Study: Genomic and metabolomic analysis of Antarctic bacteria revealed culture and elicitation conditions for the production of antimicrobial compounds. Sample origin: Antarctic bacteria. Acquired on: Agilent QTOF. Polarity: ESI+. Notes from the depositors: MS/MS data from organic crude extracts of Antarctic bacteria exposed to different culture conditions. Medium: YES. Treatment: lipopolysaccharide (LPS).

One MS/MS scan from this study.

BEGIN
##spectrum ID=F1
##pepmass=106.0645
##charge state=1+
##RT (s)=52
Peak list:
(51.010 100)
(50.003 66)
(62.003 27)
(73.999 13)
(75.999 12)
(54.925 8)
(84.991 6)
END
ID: Likely formula C7H7N ([M+H]+, ion C7H8N+). A better scan would help confirm this.
Annotated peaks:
- 62.003 = C4N+ (loss of C3H8)
- 50.003 = C3N+ (loss of C4H8)
